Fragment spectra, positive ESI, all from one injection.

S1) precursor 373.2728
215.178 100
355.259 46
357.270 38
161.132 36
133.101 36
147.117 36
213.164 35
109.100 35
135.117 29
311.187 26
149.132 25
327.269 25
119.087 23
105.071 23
Losses from the precursor: CH2O2 to 327.269. The ion is C24H37O3+. RT 418 s.

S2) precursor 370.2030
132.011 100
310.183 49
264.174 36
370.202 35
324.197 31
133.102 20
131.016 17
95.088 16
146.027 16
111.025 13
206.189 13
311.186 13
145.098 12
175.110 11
Losses from the precursor: CH2O2 to 324.197, C2H4O2 to 310.183. Best ion formula, uncertain: C19H32NO4S+. Confidence 0.62. RT 419 s.

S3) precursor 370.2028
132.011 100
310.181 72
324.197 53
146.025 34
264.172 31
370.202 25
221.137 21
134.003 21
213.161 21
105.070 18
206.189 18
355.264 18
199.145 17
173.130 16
Losses from the precursor: CH2O2 to 324.197, C2H4O2 to 310.181. Best ion formula, uncertain: C19H32NO4S+. Confidence 0.79. RT 421 s.

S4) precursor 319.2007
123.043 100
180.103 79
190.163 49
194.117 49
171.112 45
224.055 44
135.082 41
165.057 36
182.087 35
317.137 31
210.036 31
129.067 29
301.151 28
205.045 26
Best ion formula, uncertain: C18H27N2O3+. A better scan would help confirm this. Some main peaks are unassigned, so the spectrum may be mixed. RT 422 s.

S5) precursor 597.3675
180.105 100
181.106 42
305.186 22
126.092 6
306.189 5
The ion is C33H49N4O6+. Some main peaks are unassigned, so the spectrum may be mixed. RT 426 s.

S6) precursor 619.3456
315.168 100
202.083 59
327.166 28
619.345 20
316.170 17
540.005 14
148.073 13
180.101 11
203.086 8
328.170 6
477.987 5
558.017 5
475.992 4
[M+Na]+ of C33H48N4O6, probably Stercobilinogen, CCC1C(=O)NC(Cc2[nH]c(Cc3[nH]c(CC4NC(=O)C(C)C4CC)c(C)c3CCC(=O)O)c(CCC(=O)O)c2C)C1C. Confidence 0.71. RT 427 s.
Candidates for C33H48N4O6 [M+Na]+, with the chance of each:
  Stercobilinogen, CCC1C(=O)NC(Cc2[nH]c(Cc3[nH]c(CC4NC(=O)C(C)C4CC)c(C)c3CCC(=O)O)c(CCC(=O)O)c2C)C1C (0.71)
  none of these (0.29)

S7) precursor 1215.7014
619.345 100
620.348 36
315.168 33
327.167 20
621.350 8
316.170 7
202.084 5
Best ion formula, uncertain: C66H96N8NaO12+. Some main peaks are unassigned, so the spectrum may be mixed. RT 427 s.

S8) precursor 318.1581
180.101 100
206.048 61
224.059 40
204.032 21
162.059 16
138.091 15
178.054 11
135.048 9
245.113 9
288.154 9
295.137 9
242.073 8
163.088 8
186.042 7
No annotation. RT 428 s.

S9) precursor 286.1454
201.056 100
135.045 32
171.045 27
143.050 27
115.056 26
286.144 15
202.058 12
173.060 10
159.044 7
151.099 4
The ion is C17H20NO3+. RT 431 s.

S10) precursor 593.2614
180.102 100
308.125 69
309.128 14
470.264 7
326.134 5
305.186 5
The ion is C34H38N2NaO6+. A better scan would help confirm this. Confidence 0.91. RT 431 s.

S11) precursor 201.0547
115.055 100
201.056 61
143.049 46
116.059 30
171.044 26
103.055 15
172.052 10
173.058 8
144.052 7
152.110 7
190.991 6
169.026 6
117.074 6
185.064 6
Losses from the precursor: CH2O to 171.044, C3H2O3 to 115.055. The ion is C12H9O3+. Confidence 0.99. RT 432 s.
Candidates, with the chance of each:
  Piperic Acid, O=C(O)C=CC=Cc1ccc2c(c1)OCO2 as [M+H-H2O]+ (0.30)
  2-(oxiran-2-yl)naphthalene-1,4-dione, O=C1C=C(C2CO2)C(=O)c2ccccc21 as [M+H]+ (0.05)
  none of these (0.65)

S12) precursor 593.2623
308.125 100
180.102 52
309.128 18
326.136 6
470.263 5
Best ion formula, uncertain: C34H38N2NaO6+. A better scan would help confirm this. Confidence 0.88. RT 433 s.

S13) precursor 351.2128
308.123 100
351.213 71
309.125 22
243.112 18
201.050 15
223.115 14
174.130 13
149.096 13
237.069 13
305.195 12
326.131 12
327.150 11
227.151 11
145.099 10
Unknown. RT 436 s.

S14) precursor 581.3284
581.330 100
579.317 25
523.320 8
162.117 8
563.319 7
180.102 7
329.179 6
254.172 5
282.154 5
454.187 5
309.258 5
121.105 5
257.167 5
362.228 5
Losses from the precursor: H2O to 563.319. RT 444 s.

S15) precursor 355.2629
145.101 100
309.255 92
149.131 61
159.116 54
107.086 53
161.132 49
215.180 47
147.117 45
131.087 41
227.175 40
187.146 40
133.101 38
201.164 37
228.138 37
The ion is C24H35O2+. Possibly formed in the source. RT 448 s.

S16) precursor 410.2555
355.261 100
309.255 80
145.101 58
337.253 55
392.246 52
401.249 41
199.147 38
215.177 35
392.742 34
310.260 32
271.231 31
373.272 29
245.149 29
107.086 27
Losses from the precursor: H2O to 392.246. Low-mass fragments fit 145.101 C11H13+, 107.086 C8H11+. RT 449 s.

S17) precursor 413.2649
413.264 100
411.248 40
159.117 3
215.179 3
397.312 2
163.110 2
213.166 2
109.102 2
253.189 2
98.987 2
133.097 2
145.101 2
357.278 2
C24H38NaO4+; most likely C24H38O4 as [M+Na]+. No structure assigned. RT 450 s.

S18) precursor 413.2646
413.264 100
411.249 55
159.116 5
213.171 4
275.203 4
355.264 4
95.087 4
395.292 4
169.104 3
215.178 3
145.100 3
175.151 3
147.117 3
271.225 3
C24H38NaO4+; most likely C24H38O4 as [M+Na]+. No structure assigned. RT 453 s.

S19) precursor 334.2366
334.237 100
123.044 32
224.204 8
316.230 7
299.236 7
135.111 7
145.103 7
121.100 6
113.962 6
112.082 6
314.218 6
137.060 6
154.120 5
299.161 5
The ion is C20H32NO3+. RT 456 s.

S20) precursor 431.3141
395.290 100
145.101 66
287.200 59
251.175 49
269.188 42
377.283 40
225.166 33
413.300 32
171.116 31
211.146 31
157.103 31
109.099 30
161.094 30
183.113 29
Losses from the precursor: 3 H2O to 377.283. The ion is C27H43O4+. A better scan would help confirm this. RT 457 s.

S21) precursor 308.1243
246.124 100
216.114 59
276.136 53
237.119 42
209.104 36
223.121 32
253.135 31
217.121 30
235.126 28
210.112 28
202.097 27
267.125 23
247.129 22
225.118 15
[M+Na]+ of C17H19NO3, probably Piperine, O=C(C=CC=Cc1ccc2c(c1)OCO2)N1CCCCC1. Likely class: Benzodioxoles. This ion alone may not settle the call. Confidence 0.86. RT 458 s.

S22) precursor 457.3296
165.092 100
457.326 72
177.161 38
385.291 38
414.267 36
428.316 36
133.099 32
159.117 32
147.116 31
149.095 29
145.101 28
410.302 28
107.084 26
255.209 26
Low-mass fragments fit 159.117 C12H15+, 147.116 C11H15+, 145.101 C11H13+. RT 461 s.

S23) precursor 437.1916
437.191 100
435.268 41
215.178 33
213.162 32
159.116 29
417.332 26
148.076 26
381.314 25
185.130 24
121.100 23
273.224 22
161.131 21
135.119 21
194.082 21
Best ion formula, uncertain: C24H30NaO6+. RT 467 s.

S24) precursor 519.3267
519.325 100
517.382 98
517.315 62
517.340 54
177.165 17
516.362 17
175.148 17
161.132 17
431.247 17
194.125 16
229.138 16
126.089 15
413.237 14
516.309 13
Low-mass fragments fit 161.132 C12H17+. RT 468 s.

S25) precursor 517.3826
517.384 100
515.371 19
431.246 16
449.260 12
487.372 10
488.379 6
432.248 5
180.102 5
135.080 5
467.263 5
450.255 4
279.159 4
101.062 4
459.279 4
Losses from the precursor: CH2O to 487.372. RT 473 s.

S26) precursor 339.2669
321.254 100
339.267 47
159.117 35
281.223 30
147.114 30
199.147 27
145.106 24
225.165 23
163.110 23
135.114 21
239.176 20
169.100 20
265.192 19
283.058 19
Best ion formula, uncertain: C24H35O+. A better scan would help confirm this. Some main peaks are unassigned, so the spectrum may be mixed. RT 476 s.

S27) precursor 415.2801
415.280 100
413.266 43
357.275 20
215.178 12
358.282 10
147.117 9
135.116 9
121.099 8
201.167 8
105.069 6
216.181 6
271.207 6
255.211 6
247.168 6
The ion is C24H40NaO4+. Confidence 0.99. RT 477 s.

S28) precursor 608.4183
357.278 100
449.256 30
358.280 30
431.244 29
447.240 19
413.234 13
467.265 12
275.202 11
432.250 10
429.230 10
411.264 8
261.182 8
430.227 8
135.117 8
Low-mass fragments fit 135.117 C10H15+. RT 478 s.

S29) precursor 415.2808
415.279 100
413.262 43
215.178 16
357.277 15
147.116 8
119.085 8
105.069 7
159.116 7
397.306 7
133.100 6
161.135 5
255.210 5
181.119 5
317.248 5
The ion is C24H40NaO4+. Confidence 0.98. RT 479 s.

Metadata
Source: Homo sapiens
Instrument: maXis
Study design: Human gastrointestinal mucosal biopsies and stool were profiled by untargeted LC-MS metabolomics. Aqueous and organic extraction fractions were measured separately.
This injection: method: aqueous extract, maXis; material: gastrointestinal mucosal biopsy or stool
Dataset: Human dataset
